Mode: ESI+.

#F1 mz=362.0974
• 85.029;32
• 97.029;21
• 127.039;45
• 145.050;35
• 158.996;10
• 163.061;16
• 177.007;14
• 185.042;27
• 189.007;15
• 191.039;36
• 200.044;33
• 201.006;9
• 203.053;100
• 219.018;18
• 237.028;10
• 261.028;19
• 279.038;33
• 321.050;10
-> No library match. No formula scored well. Mass differences fit C6H10O5 to 200.044. Low-mass fragments fit 145.050 C6H9O4+, 97.029 C5H5O2+. Observed at 0.4 min.

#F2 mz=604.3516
• 89.059;58 C4H9O2+
• 99.045;25 C5H7O2+
• 111.041;15
• 125.061;20
• 131.070;12 C6H11O3+
• 133.085;100
• 155.070;47 C8H11O3+
• 173.080;12
• 175.098;11
• 177.113;40 C8H17O4+
• 195.126;13 C11H17NO2+•
• 239.150;15 C10H23O6+
• 243.122;14 C12H19O5+
• 261.134;17 C12H21O6+
• 305.158;15
• 349.187;14
• 587.328;85 C26H51O14+
• 588.337;32
-> C26H54NO14+; most likely C26H50O14 as [M+NH4]+. No structure assigned. Confidence 0.95. Observed at 3.8 min.

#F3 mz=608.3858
• 89.060;57 C4H9O2+
• 131.069;6
• 133.087;100 C6H13O3+
• 134.089;13
• 175.098;5 C8H15O4+
• 177.114;42
• 221.139;11 C10H21O5+
• 265.164;6 C12H25O6+
• 547.334;6 C24H51O13+
• 591.361;23 C26H55O14+
• 592.360;6
• 608.385;5 C26H58NO14+ (precursor)
-> Tentatively HO-PEG13-OH, OCCOCCOCCOCCOCCOCCOCCOCCOCCOCCOCCOCCOCCO (C26H54O14, [M+NH4]+). A better scan would help confirm this. Confidence 0.52. Observed at 3.9 min.
Structure candidates for C26H54O14 [M+NH4]+, most likely first: HO-PEG13-OH, OCCOCCOCCOCCOCCOCCOCCOCCOCCOCCOCCOCCOCCO: 52%; none of these: 48%

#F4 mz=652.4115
• 87.046;6
• 89.060;52 C4H9O2+ (piece *CCOCCO)
• 131.071;11 C6H11O3+
• 133.087;100 C6H13O3+ (piece *CCOCCOCCO)
• 134.088;12
• 177.113;47 C8H17O4+ (piece *CCOCCOCCOCCO)
• 221.137;8
• 337.105;23
• 338.116;5
• 635.380;25
• 636.393;11
• 652.410;24 C28H62NO15+ (precursor)
-> Likely HO-PEG14-OH, OCCOCCOCCOCCOCCOCCOCCOCCOCCOCCOCCOCCOCCOCCO (C28H58O15, [M+NH4]+). Likely class: Organooxygen compounds. Confidence 0.85. Observed at 4.0 min.
Structure candidates for C28H58O15 [M+NH4]+, most likely first: HO-PEG14-OH, OCCOCCOCCOCCOCCOCCOCCOCCOCCOCCOCCOCCOCCOCCO: 85%; none of these: 15%

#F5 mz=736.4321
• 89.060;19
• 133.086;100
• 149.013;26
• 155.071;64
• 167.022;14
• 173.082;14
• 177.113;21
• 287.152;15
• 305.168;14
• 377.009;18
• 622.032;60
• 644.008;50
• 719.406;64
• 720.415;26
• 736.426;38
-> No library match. No formula scored well. Mass differences fit NH3 to 719.406. Low-mass fragments fit 173.082 C8H13O4+, 155.071 C8H11O3+, 133.086 C6H13O3+, 89.060 C4H9O2+. Often a marker: 133.086 (polyethylene glycol unit), 89.060 (polyethylene glycol unit); isomers are possible. Observed at 4.0 min.

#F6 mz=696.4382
• 87.046;9
• 89.060;48 C4H9O2+ (piece *CCOCCO)
• 131.069;8
• 133.086;100 C6H13O3+ (piece *CCOCCOCCO)
• 134.089;5
• 159.103;4
• 175.097;7 C8H15O4+
• 177.112;46 C8H17O4+ (piece *CCOCCOCCOCCO)
• 221.137;7
• 309.197;5
• 353.225;3
• 622.031;5
• 679.412;32 C30H63O16+
• 680.407;11 C29H62NO16+
• 696.440;29 C30H66NO16+ (precursor)
-> Likely HO-PEG15-OH, OCCOCCOCCOCCOCCOCCOCCOCCOCCOCCOCCOCCOCCOCCOCCO (C30H62O16, [M+NH4]+). Likely class: Organooxygen compounds. Confidence 0.76. Observed at 4.1 min.
Structure candidates for C30H62O16 [M+NH4]+, most likely first: HO-PEG15-OH, OCCOCCOCCOCCOCCOCCOCCOCCOCCOCCOCCOCCOCCOCCOCCO: 76%; none of these: 24%

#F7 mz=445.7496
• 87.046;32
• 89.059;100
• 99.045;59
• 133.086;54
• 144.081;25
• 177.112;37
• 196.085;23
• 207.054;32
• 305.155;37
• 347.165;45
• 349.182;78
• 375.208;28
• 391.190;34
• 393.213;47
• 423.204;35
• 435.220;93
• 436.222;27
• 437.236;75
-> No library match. No formula scored well. Low-mass fragments fit 144.081 C10H10N+, 133.086 C6H13O3+. Often a marker: 133.086 (polyethylene glycol unit); isomers are possible. Observed at 4.2 min.

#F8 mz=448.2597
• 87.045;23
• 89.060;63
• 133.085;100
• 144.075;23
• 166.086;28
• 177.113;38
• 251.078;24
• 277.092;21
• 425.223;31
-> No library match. No formula scored well. Low-mass fragments fit 89.060 C4H9O2+, 87.045 C4H7O2+. Often a marker: 89.060 (polyethylene glycol unit); isomers are possible. Observed at 4.3 min.

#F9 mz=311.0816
• 92.050;17 C6H6N+ (piece *c1ccc(N)cc1)
• 108.045;36 C6H6NO+
• 110.060;4
• 120.056;2
• 125.059;3
• 127.050;4
• 141.053;4
• 154.062;10 C6H8N3O2+ (piece *Nc1cc(OC)nc(OC)n1)
• 155.069;8
• 156.012;40 C6H6NO2S+ (piece *S(=O)(=O)c1ccc(N)cc1)
• 156.077;100 C6H10N3O2+ (piece *Nc1cc(OC)nc(OC)n1)
• 157.015;3
• 157.079;7
• 173.059;7
• 218.023;8 C6H8N3O4S+ (piece *S(=O)(=O)Nc1cc(OC)nc(OC)n1)
• 230.080;5
• 245.104;11 C12H13N4O2+
• 311.081;19 C12H15N4O4S+ (precursor)
-> Likely Sulfadimethoxine, COc1cc(NS(=O)(=O)c2ccc(N)cc2)nc(OC)n1 (C12H14N4O4S, [M+H]+). Likely class: Benzene and substituted derivatives. Confidence 0.79. Observed at 4.4 min.
Structure candidates for C12H14N4O4S [M+H]+, most likely first: Sulfadimethoxine, COc1cc(NS(=O)(=O)c2ccc(N)cc2)nc(OC)n1: 79%; sulphamoprine, COc1cc(OC)nc(NS(=O)(=O)c2ccc(N)cc2)n1: 9%; Sulfadoxine, COc1ncnc(NS(=O)(=O)c2ccc(N)cc2)c1OC: 5%; none of these: 7%

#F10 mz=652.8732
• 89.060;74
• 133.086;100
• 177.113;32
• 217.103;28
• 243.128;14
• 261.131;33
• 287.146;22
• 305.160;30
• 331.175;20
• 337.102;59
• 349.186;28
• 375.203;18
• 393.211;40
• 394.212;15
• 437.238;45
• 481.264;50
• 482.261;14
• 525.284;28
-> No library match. No formula scored well. Low-mass fragments fit 133.086 C6H13O3+, 89.060 C4H9O2+. Often a marker: 133.086 (polyethylene glycol unit), 89.060 (polyethylene glycol unit); isomers are possible. Observed at 4.4 min.

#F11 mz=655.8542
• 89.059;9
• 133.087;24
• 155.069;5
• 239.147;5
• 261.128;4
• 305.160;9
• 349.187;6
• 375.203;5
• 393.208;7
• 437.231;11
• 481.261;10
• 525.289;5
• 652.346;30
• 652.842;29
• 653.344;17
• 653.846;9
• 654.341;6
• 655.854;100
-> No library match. No formula scored well. Low-mass fragments fit 89.059 C4H9O2+. Often a marker: 89.059 (polyethylene glycol unit); isomers are possible. Observed at 4.4 min.

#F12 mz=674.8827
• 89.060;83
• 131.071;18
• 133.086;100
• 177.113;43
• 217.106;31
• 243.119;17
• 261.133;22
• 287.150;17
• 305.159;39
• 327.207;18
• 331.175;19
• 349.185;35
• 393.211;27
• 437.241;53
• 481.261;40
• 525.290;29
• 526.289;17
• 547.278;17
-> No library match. No formula scored well. Low-mass fragments fit 133.086 C6H13O3+, 89.060 C4H9O2+. Often a marker: 133.086 (polyethylene glycol unit), 89.060 (polyethylene glycol unit); isomers are possible. Observed at 4.4 min.

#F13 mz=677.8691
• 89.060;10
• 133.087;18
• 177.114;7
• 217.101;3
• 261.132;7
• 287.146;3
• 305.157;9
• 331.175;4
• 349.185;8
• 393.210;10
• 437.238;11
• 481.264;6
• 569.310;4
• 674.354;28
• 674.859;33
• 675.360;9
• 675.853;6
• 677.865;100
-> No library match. No formula scored well. Low-mass fragments fit 133.087 C6H13O3+, 89.060 C4H9O2+. Often a marker: 133.087 (polyethylene glycol unit), 89.060 (polyethylene glycol unit); isomers are possible. Observed at 4.4 min.

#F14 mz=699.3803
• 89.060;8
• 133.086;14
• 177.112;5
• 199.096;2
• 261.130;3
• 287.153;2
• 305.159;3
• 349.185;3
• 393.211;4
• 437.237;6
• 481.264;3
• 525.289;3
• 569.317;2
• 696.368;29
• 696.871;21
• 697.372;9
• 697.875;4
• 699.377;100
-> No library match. No formula scored well. Low-mass fragments fit 133.086 C6H13O3+, 89.060 C4H9O2+. Often a marker: 133.086 (polyethylene glycol unit), 89.060 (polyethylene glycol unit); isomers are possible. Observed at 4.5 min.

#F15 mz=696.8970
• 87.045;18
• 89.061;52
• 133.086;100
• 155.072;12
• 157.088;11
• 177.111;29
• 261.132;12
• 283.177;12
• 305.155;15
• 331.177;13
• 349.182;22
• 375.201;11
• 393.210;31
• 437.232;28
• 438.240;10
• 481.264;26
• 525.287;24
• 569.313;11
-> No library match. No formula scored well. Low-mass fragments fit 133.086 C6H13O3+, 87.045 C4H7O2+. Often a marker: 133.086 (polyethylene glycol unit); isomers are possible. Observed at 4.5 min.

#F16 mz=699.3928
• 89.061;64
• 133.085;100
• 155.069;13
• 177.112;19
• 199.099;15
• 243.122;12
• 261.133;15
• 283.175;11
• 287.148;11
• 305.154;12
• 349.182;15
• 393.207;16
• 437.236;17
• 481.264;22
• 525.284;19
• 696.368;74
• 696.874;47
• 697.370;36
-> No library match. No formula scored well. Observed at 4.5 min.

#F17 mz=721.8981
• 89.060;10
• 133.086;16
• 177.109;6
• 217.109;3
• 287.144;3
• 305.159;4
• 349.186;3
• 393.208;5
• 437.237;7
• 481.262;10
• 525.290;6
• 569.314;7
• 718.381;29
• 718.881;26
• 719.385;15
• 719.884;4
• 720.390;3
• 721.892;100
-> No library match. No formula scored well. Low-mass fragments fit 133.086 C6H13O3+, 89.060 C4H9O2+. Often a marker: 133.086 (polyethylene glycol unit), 89.060 (polyethylene glycol unit); isomers are possible. Observed at 4.5 min.

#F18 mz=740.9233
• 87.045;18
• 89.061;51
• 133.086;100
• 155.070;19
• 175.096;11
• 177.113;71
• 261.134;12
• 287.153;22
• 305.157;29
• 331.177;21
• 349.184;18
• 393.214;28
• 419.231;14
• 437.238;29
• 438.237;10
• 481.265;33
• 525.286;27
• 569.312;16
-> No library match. No formula scored well. Low-mass fragments fit 155.070 C8H11O3+, 133.086 C6H13O3+, 87.045 C4H7O2+. Often a marker: 133.086 (polyethylene glycol unit); isomers are possible. Observed at 4.5 min.

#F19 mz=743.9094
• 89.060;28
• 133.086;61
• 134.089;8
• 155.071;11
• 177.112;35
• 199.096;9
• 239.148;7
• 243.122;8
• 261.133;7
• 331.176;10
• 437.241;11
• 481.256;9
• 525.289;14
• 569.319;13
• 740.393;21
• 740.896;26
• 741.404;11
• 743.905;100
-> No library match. No formula scored well. Low-mass fragments fit 133.086 C6H13O3+, 89.060 C4H9O2+. Often a marker: 133.086 (polyethylene glycol unit), 89.060 (polyethylene glycol unit); isomers are possible. Observed at 4.6 min.

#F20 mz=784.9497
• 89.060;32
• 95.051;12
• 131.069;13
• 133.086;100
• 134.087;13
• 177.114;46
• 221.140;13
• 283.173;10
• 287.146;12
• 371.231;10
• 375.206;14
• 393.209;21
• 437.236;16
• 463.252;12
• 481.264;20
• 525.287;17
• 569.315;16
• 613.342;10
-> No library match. No formula scored well. Low-mass fragments fit 133.086 C6H13O3+, 89.060 C4H9O2+. Often a marker: 133.086 (polyethylene glycol unit), 89.060 (polyethylene glycol unit); isomers are possible. Observed at 4.6 min.

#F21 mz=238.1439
• 94.066;2
• 109.064;9 C7H9O+
• 119.085;5 C9H11+
• 121.090;2
• 135.102;2
• 136.112;28 C9H14N+
• 137.097;3
• 137.114;2
• 148.076;18 C9H10NO+
• 149.081;4
• 150.128;4
• 178.123;100 C11H16NO+
• 179.126;10
• 238.144;9 C13H20NO3+ (precursor)
-> C13H20NO3+; most likely C13H19NO3 as [M+H]+. No structure assigned. Confidence 0.89. Observed at 5.4 min.

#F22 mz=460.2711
• 107.084;11
• 119.086;100 C9H11+
• 120.090;12
• 129.056;5
• 133.065;5 C9H9O+
• 135.080;55 C9H11O+
• 147.064;7 C6H11O4+
• 281.139;9 C15H21O5+
• 415.209;5
-> Best ion formula, uncertain: C26H38NO6+. A better scan would help confirm this. Confidence 0.52. Observed at 6.3 min.

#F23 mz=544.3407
• 86.097;4
• 104.107;22 C5H14NO+
• 125.000;8 C2H6O4P+
• 146.982;2
• 184.074;100 C5H15NO4P+
• 185.077;5
• 258.109;2
• 483.251;14
• 484.253;3
• 526.330;4 C28H49NO6P+
• 542.324;3
• 544.342;27 C28H51NO7P+ (precursor)
-> Likely the lipid LPC 20:4 (C28H50NO7P, [M+H]+). Confidence 0.88. Observed at 6.8 min.

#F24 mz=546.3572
• 104.107;19 C5H14NO+
• 124.999;5 C2H6O4P+
• 146.982;8
• 184.074;100 C5H15NO4P+
• 185.078;8
• 258.105;4
• 339.296;5
• 528.349;4
• 529.346;3
• 546.355;27 C28H53NO7P+ (precursor)
-> Likely the lipid LPC 20:3 (C28H52NO7P, [M+H]+). Confidence 0.73. Observed at 7.1 min.

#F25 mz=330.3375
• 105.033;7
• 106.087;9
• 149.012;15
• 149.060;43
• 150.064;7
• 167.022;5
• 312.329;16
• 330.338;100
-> Ion formula C20H44NO2+; adduct and structure open. A better scan would help confirm this. Observed at 7.1 min.

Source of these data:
Source given for the study: food metagenome
Acquired on: maXis
Study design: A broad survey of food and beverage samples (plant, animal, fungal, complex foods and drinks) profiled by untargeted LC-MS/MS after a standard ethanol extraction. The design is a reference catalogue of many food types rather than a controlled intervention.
Sample metadata: method: C18 reverse phase UHPLC, ESI positive, Bruker maXis impact HD; setting: solid material, frozen; extract: ethanol-water (19:1); material: Cheesecake
Dataset: GFOP - Food - Beverage - Data set 1
Accession: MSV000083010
